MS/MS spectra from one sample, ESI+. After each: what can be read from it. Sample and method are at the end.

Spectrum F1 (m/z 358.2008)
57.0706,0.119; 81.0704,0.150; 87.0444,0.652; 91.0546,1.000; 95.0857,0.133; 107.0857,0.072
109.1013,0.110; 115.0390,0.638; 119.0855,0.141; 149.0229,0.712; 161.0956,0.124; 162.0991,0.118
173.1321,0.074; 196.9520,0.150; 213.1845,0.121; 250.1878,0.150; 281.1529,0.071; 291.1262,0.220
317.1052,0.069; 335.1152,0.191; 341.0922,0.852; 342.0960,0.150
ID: Small ions: 173.1321 C13H17+, 161.0956 C11H13O+, 119.0855 C9H11+, 115.0390 C5H7O3+, 109.1013 C8H13+, 107.0857 C8H11+, 95.0857 C7H11+, 91.0546 C7H7+, 87.0444 C4H7O2+. Commonly read as 91.0546 (benzyl or tropylium), though other structures fit. tR 30.1 min.

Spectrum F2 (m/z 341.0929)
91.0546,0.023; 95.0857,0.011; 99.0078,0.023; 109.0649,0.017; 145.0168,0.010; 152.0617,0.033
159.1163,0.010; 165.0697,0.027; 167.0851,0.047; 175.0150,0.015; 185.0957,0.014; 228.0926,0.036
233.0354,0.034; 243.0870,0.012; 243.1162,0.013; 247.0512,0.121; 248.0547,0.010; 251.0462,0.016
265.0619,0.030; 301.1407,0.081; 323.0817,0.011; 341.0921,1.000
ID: Small ions: 159.1163 C12H15+, 109.0649 C7H9O+, 99.0078 C4H3O3+, 95.0857 C7H11+, 91.0546 C7H7+. Commonly read as 91.0546 (benzyl or tropylium), though other structures fit. tR 30.1 min.

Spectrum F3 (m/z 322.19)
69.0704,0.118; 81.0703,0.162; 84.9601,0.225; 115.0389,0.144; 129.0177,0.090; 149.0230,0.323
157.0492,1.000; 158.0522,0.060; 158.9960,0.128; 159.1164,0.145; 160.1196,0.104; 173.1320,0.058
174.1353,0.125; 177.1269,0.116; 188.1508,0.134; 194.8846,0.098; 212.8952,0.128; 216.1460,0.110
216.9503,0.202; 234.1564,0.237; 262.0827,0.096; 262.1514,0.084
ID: Small ions: 173.1320 C13H17+, 159.1164 C12H15+, 115.0389 C5H7O3+. tR 30.0 min.

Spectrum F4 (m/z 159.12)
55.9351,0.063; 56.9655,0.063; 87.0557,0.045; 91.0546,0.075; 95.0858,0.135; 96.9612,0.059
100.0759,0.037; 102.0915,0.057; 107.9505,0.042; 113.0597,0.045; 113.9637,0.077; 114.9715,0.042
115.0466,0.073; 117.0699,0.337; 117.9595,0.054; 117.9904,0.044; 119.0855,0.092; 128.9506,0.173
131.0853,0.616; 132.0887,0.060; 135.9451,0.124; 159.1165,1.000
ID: Not annotated. tR 30.1 min.

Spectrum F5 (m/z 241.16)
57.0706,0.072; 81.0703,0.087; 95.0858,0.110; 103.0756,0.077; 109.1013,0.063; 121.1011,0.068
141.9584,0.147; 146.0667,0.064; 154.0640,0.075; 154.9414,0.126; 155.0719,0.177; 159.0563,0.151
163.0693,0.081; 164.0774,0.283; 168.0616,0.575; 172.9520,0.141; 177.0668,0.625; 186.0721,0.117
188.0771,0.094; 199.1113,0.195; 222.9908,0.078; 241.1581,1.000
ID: Small ions: 109.1013 C8H13+, 95.0858 C7H11+. tR 29.9 min.

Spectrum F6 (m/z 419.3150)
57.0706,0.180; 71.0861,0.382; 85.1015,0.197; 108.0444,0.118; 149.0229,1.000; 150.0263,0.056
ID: Small ions: 108.0444 C6H6NO+, 85.1015 C6H13+. tR 30.0 min.

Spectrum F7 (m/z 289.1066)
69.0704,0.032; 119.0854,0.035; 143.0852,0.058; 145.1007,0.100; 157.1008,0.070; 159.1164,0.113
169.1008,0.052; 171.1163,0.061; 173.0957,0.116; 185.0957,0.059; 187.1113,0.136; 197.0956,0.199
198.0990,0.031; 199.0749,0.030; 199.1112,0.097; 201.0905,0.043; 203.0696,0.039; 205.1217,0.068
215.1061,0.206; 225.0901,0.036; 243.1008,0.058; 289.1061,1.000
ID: Small ions: 171.1163 C13H15+, 169.1008 C13H13+, 159.1164 C12H15+, 157.1008 C12H13+, 145.1007 C11H13+, 143.0852 C11H11+, 119.0854 C9H11+. tR 30.0 min.

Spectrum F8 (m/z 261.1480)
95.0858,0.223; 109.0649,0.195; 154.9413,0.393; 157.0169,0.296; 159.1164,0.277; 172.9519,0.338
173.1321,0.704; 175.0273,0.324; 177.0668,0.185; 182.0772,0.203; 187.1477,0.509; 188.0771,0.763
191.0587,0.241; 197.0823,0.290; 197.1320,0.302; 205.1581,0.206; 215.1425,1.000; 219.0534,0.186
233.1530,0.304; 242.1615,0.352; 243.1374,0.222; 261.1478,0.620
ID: Small ions: 173.1321 C13H17+, 159.1164 C12H15+, 109.0649 C7H9O+, 95.0858 C7H11+. tR 30.1 min.

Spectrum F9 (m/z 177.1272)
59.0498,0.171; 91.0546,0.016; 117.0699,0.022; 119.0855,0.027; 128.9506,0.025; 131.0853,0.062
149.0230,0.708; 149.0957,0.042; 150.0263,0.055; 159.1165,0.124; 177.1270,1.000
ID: Small ions: 159.1165 C12H15+, 149.0957 C10H13O+, 131.0853 C10H11+. tR 29.9 min.

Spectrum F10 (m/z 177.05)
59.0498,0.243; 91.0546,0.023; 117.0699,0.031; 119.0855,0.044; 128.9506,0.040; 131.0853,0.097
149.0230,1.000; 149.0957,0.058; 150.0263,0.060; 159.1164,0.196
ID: Not annotated. tR 29.9 min.

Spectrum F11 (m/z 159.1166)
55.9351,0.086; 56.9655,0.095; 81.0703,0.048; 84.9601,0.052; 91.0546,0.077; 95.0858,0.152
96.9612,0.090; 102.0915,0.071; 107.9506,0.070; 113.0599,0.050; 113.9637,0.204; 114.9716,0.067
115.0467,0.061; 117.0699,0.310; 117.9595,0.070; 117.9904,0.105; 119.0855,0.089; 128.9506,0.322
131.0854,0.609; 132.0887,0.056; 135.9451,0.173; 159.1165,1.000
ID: Small ions: 131.0854 C10H11+, 119.0855 C9H11+, 117.0699 C9H9+, 95.0858 C7H11+, 91.0546 C7H7+. tR 29.8 min.

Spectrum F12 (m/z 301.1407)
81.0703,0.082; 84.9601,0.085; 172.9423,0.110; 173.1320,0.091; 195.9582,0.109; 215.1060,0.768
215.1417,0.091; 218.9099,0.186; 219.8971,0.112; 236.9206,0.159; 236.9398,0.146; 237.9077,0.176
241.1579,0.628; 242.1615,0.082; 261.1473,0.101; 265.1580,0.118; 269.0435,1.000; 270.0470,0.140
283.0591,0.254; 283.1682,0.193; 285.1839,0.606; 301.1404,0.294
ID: Small ions: 173.1320 C13H17+. tR 30.0 min.

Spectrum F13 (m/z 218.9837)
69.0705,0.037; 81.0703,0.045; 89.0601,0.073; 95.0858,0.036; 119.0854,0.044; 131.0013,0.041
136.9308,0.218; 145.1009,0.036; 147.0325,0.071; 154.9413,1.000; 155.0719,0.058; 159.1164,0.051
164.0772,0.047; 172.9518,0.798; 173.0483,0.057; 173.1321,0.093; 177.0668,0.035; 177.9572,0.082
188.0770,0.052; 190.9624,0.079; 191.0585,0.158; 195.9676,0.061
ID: Unknown. tR 30.1 min.

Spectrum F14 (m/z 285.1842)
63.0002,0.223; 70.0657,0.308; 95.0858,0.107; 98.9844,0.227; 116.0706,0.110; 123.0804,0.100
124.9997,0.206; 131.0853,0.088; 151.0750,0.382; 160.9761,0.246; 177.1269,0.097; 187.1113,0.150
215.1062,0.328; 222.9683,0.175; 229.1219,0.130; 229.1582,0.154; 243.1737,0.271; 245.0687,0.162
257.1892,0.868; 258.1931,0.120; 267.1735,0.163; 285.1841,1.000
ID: Small ions: 131.0853 C10H11+, 123.0804 C8H11O+, 95.0858 C7H11+. tR 30.0 min.

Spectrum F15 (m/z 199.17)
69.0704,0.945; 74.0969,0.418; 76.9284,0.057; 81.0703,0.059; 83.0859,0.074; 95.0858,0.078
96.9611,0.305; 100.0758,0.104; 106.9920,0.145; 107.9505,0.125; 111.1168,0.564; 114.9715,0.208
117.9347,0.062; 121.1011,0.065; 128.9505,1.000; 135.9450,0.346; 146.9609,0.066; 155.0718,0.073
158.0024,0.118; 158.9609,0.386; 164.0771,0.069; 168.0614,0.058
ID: Small ions: 111.1168 C8H15+, 95.0858 C7H11+. tR 30.0 min.

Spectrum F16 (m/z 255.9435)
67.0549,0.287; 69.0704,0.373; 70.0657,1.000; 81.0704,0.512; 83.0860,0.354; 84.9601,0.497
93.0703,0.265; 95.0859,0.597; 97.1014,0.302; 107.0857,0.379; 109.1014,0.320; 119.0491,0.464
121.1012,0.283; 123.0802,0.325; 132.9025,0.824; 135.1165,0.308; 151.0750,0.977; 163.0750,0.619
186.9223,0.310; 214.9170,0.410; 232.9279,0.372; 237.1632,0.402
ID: Not annotated. tR 29.9 min.

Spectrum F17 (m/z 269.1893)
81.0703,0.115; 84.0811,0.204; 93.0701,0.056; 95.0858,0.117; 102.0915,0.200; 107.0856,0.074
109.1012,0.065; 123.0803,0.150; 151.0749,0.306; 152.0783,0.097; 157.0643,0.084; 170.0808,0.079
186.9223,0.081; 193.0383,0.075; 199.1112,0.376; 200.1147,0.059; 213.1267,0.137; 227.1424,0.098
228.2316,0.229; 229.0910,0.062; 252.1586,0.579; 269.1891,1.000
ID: Small ions: 157.0643 C11H9O+, 123.0803 C8H11O+, 109.1012 C8H13+, 107.0856 C8H11+, 95.0858 C7H11+, 93.0701 C7H9+. tR 30.0 min.

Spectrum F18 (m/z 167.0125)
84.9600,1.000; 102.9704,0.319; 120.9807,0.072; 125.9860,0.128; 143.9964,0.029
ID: Reads as calcium adduct ion (CaC5H7N2O2+). tR 30.1 min.

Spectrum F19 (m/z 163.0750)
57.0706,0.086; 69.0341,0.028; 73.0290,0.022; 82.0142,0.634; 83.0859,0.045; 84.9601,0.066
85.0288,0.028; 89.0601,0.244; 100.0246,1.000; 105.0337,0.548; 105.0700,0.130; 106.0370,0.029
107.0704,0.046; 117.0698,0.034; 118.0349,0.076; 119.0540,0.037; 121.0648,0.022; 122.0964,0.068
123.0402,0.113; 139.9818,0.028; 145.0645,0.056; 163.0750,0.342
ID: Small ions: 105.0700 C8H9+. tR 30.1 min.

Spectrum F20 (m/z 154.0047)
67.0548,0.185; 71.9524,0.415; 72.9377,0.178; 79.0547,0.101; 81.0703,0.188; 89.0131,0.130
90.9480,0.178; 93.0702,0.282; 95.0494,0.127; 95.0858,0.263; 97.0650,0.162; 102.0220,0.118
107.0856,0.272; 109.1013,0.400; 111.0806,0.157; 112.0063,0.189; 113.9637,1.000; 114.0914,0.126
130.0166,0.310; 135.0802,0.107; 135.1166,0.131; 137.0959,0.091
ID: Not annotated. tR 30.0 min.

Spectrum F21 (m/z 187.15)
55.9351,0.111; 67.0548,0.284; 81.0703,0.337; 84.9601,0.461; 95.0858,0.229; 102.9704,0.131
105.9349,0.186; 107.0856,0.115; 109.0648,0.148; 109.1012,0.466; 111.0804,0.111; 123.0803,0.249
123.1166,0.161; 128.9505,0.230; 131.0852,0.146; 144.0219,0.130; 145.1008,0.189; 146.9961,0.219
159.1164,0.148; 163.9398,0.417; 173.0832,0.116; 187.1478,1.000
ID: Small ions: 109.1012 C8H13+, 107.0856 C8H11+, 95.0858 C7H11+. tR 30.1 min.

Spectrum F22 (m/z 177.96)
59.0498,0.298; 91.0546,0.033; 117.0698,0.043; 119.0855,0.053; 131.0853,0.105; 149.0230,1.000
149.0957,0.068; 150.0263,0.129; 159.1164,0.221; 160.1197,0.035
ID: Unknown. tR 30.0 min.

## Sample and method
Organism or sample type: Aspergillus wentii
Instrument: Q Exactive
Data set: FAC-MS A terreus
Tags: FAC-MS
